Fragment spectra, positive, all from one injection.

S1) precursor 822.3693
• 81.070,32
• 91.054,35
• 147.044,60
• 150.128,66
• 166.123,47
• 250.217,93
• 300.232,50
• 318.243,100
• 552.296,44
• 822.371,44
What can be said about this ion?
Fragments with one fitting formula: 166.123 C10H16NO+, 150.128 C10H16N+, 91.054 C7H7+, 81.070 C6H9+. Often a marker: 91.054 (benzyl or tropylium); isomers are possible. Observed at 298 s.

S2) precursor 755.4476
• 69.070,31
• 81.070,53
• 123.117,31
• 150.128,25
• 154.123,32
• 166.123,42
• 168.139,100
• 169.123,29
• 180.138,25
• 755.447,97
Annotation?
Fragments with one fitting formula: 169.123 C10H17O2+, 166.123 C10H16NO+, 154.123 C9H16NO+, 150.128 C10H16N+, 123.117 C9H15+, 81.070 C6H9+, 69.070 C5H9+. Formula candidates: C42H63N2O10+ (score 0.26, explains 96%). Observed at 302 s.

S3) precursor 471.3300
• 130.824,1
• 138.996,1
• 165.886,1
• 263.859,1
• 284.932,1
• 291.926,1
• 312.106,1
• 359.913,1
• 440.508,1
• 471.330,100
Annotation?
Tentative composition C26H47O7+. A better scan would help confirm this. Observed at 344 s.

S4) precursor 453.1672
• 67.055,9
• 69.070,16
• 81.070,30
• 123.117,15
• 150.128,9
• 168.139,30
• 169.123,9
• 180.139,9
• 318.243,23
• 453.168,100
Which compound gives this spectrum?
Fragments with one fitting formula: 169.123 C10H17O2+, 150.128 C10H16N+, 123.117 C9H15+, 81.070 C6H9+, 69.070 C5H9+, 67.055 C5H7+. Observed at 292 s.

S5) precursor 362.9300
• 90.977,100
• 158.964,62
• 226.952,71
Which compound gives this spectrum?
Likely inorganic or metal-containing ion. (p = 0.80). Observed at 447 s.

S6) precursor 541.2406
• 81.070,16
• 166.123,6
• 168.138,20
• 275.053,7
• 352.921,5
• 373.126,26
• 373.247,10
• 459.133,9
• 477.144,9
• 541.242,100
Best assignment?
Tentative composition C28H38NaO9+. A better scan would help confirm this. Observed at 307 s.

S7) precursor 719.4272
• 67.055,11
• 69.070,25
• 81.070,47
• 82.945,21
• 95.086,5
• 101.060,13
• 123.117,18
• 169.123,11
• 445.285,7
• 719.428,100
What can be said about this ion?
Fragments with one fitting formula: 169.123 C10H17O2+, 123.117 C9H15+, 101.060 C5H9O2+, 95.086 C7H11+, 81.070 C6H9+, 69.070 C5H9+, 67.055 C5H7+. Observed at 336 s.

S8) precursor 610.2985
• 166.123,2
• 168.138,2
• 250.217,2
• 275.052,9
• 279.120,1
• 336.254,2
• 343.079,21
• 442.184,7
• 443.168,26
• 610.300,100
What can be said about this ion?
Tentative composition C32H45NNaO9+. Another ion of the same compound would help confirm this. (p = 0.76). Observed at 295 s.
Assigned peaks: m/z 166.123 C10H16NO+; m/z 250.217 C16H28NO+; m/z 275.052 C12H12NaO6+; m/z 279.120 C13H20NaO5+; m/z 336.254 C20H34NO3+; m/z 343.079 C16H16NaO7+; m/z 610.300 precursor

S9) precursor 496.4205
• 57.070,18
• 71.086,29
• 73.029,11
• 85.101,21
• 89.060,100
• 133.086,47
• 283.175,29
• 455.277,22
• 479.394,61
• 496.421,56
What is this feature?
[M+NH4]+ of C26H54O7; a weak lead is 3,6,9,12,15,18-Hexaoxadotriacontan-1-ol, CCCCCCCCCCCCCCOCCOCCOCCOCCOCCOCCO or something close to it. Likely class: Organooxygen compounds. (p = 0.54). Observed at 344 s.
Assigned peaks: m/z 57.070 C4H9+; m/z 71.086 C5H11+; m/z 73.029 C3H5O2+; m/z 85.101 C6H13+; m/z 283.175 C12H27O7+; m/z 479.394 C26H55O7+ loss of NH3; m/z 496.421 precursor
Ranked candidates for C26H54O7 [M+NH4]+: 3,6,9,12,15,18-Hexaoxadotriacontan-1-ol, CCCCCCCCCCCCCCOCCOCCOCCOCCOCCOCCO (54%); not listed (46%)

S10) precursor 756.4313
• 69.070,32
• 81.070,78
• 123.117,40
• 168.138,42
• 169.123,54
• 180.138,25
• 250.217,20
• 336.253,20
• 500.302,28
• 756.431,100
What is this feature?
Formula candidates: C42H62NO11+ (score 0.72, explains 100%). The first would be C42H61NO11 as [M+H]+. If C42H62NO11+: peaks explained: 500.302 C29H42NO6+, 336.253 C20H34NO3+, 250.217 C16H28NO+, 180.138 C11H18NO+, 169.123 C10H17O2+, 123.117 C9H15+, 81.070 C6H9+, 69.070 C5H9+. Observed at 320 s.

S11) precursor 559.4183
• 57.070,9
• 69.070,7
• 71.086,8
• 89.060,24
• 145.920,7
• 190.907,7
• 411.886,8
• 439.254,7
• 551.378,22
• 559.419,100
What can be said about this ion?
The ion is C29H60NaO8+. Another ion of the same compound would help confirm this. Observed at 350 s.

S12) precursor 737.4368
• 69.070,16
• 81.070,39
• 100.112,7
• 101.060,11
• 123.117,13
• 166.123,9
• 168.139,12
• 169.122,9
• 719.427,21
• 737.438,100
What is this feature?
Neutral losses: H2O to 719.427. Fragments with one fitting formula: 169.122 C10H17O2+, 166.123 C10H16NO+, 123.117 C9H15+, 101.060 C5H9O2+, 100.112 C6H14N+, 81.070 C6H9+, 69.070 C5H9+. Formula candidates: C42H61N2O9+ (score 0.33, explains 100%). Observed at 291 s.

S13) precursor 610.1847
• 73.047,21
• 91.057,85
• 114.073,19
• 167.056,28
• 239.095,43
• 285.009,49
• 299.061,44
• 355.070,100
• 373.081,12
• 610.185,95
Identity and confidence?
Likely siloxane background ion. (p = 0.95). Observed at 444 s.

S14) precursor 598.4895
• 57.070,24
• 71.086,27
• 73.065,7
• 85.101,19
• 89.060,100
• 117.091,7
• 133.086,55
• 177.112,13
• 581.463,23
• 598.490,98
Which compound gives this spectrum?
[M+NH4]+ of C31H64O9; a weak lead is CCCCCCCCCCCCCCCOCCOCCOCCOCCOCCOCCOCCOCCO or something close to it. Likely class: Organooxygen compounds. (p = 0.65). Observed at 348 s.
Assigned peaks: m/z 57.070 C4H9+; m/z 71.086 C5H11+; m/z 73.065 C4H9O+; m/z 85.101 C6H13+; m/z 117.091 C6H13O2+; m/z 581.463 C31H65O9+ loss of NH3; m/z 598.490 precursor
Ranked candidates for C31H64O9 [M+NH4]+: CCCCCCCCCCCCCCCOCCOCCOCCOCCOCCOCCOCCOCCO (65%); not listed (35%)

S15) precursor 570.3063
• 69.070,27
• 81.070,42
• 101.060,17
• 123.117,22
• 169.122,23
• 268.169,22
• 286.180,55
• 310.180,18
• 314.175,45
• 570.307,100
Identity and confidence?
Tentative composition C32H44NO8+. (p = 0.83). Observed at 281 s.
Assigned peaks: m/z 69.070 C5H9+; m/z 81.070 C6H9+; m/z 101.060 C5H9O2+; m/z 123.117 C9H15+; m/z 169.122 C10H17O2+; m/z 268.169 C18H22NO+; m/z 286.180 C18H24NO2+; m/z 310.180 C20H24NO2+; m/z 314.175 C19H24NO3+; m/z 570.307 precursor

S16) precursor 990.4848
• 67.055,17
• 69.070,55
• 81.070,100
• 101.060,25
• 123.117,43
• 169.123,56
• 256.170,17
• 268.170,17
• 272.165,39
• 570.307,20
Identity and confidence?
Fragments with one fitting formula: 169.123 C10H17O2+, 123.117 C9H15+, 101.060 C5H9O2+, 81.070 C6H9+, 69.070 C5H9+, 67.055 C5H7+. Observed at 314 s.

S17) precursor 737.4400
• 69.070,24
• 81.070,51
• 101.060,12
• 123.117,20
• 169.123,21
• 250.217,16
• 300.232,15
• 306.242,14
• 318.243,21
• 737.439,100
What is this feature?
Fragments with one fitting formula: 169.123 C10H17O2+, 123.117 C9H15+, 101.060 C5H9O2+, 81.070 C6H9+, 69.070 C5H9+. Formula candidates: C39H65N2O9S+ (score 0.12, explains 100%). Observed at 333 s.

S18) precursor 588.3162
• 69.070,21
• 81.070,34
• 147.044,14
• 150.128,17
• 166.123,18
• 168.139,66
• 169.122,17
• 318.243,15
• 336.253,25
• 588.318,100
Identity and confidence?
Tentative composition C32H46NO9+. (p = 0.78). Observed at 274 s.
Assigned peaks: m/z 69.070 C5H9+; m/z 81.070 C6H9+; m/z 147.044 C9H7O2+; m/z 150.128 C10H16N+; m/z 166.123 C10H16NO+; m/z 169.122 C10H17O2+; m/z 318.243 C20H32NO2+; m/z 336.253 C20H34NO3+; m/z 588.318 precursor

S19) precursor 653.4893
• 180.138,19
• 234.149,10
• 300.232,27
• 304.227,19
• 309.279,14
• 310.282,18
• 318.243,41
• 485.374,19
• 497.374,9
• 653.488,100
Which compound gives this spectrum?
Tentative composition C40H65N2O5+. (p = 0.60). Observed at 346 s.
Assigned peaks: m/z 180.138 C11H18NO+; m/z 234.149 C14H20NO2+; m/z 300.232 C20H30NO+; m/z 304.227 C19H30NO2+; m/z 309.279 C20H37O2+; m/z 318.243 C20H32NO2+; m/z 485.374 C30H49N2O3+ loss of C10H16O2; m/z 497.374 C31H49N2O3+ loss of C9H16O2; m/z 653.488 precursor

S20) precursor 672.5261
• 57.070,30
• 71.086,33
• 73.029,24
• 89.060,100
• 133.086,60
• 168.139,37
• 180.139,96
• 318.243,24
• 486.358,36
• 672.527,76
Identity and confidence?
Tentative composition C34H74NO11+. Likely class: Organooxygen compounds. (p = 0.75). Observed at 342 s.
Assigned peaks: m/z 57.070 C4H9+; m/z 71.086 C5H11+; m/z 73.029 C3H5O2+; m/z 89.060 C4H9O2+; m/z 133.086 C6H13O3+; m/z 180.139 C11H18NO+; m/z 318.243 C20H32NO2+; m/z 672.527 precursor

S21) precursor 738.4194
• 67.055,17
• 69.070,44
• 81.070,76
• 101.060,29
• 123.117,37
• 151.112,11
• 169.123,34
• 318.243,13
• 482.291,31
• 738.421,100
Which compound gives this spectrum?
Formula candidates: C42H60NO10+ (score 0.56, explains 100%). The first would be C42H59NO10 as [M+H]+. If C42H60NO10+: fragments: 482.291 C29H40NO5+, 318.243 C20H32NO2+, 169.123 C10H17O2+, 151.112 C10H15O+, 123.117 C9H15+, 101.060 C5H9O2+, 81.070 C6H9+, 69.070 C5H9+, 67.055 C5H7+. Observed at 323 s.

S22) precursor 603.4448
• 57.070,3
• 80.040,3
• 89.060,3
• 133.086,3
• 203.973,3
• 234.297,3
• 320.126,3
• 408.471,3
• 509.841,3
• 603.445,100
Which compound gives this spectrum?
The ion is C31H64NaO9+. Another ion of the same compound would help confirm this. Observed at 349 s.

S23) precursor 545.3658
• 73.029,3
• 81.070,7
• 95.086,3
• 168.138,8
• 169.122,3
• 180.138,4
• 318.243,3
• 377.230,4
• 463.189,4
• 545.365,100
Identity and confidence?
Fragments with one fitting formula: 169.122 C10H17O2+, 95.086 C7H11+, 81.070 C6H9+, 73.029 C3H5O2+. Observed at 337 s.

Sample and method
Organism or sample type: Methylobacter tundripaludum
Instrument: Q-Exactive
Preparation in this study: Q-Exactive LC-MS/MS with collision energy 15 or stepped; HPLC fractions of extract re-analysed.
Study: Methylobacter Natural Product Discovery
MassIVE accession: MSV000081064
